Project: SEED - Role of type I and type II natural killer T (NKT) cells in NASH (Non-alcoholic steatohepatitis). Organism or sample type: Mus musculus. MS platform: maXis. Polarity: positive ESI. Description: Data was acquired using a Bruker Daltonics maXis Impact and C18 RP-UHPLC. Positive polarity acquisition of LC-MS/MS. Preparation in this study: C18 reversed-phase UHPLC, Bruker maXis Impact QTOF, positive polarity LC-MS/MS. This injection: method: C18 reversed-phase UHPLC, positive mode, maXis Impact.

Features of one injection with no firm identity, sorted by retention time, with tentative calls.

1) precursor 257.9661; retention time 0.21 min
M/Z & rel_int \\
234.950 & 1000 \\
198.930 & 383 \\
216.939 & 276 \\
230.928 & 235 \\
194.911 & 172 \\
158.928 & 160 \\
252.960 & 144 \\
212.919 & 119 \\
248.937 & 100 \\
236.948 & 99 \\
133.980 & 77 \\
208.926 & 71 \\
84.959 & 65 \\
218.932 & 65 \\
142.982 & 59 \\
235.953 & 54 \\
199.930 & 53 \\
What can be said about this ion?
Likely inorganic or metal-containing ion. (p = 0.80)

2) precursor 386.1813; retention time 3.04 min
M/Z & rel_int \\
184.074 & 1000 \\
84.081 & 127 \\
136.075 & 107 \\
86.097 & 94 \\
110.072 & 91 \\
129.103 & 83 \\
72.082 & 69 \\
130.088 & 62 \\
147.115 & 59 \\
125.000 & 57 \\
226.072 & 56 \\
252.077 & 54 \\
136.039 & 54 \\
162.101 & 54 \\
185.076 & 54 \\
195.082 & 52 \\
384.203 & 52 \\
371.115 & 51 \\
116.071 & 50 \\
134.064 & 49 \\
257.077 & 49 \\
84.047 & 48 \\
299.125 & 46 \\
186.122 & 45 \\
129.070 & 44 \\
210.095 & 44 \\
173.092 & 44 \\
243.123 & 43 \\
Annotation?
Low-mass fragments fit 129.103 C6H13N2O+, 116.071 C5H10NO2+, 110.072 C5H8N3+, 86.097 C5H12N+, 84.081 C5H10N+.

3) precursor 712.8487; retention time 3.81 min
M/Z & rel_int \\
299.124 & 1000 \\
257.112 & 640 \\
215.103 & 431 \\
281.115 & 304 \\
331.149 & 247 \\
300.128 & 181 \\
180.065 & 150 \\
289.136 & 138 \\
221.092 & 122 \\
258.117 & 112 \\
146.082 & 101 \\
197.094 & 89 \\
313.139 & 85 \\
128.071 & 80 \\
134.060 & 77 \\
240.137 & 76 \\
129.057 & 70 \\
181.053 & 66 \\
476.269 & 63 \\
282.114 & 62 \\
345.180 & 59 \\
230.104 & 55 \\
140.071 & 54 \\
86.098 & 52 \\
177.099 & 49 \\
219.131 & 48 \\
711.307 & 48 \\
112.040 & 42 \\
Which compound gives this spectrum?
Low-mass fragments fit 146.082 C6H12NO3+, 140.071 C7H10NO2+, 128.071 C6H10NO2+.

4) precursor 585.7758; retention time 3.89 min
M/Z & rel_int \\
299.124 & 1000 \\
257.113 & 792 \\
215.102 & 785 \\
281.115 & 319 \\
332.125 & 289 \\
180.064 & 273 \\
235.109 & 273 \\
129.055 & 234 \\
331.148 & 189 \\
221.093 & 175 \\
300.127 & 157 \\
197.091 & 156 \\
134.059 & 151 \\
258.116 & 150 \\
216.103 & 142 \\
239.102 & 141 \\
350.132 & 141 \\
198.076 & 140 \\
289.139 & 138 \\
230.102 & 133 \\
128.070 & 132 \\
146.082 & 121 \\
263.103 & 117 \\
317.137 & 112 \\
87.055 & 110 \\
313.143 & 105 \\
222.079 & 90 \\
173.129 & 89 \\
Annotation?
Low-mass fragments fit 173.129 C8H17N2O2+, 146.082 C6H12NO3+, 129.055 C6H9O3+, 87.055 C3H7N2O+.

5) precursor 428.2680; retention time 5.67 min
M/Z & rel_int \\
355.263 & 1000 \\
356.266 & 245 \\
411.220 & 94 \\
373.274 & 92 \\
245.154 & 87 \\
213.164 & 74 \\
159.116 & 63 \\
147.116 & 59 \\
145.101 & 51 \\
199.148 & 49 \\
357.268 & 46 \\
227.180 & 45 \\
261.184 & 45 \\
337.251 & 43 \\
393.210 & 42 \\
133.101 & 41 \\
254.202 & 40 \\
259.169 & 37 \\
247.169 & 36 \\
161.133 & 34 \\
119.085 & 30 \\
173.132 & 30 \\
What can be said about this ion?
Low-mass fragments fit 159.116 C12H15+, 147.116 C11H15+, 145.101 C11H13+.
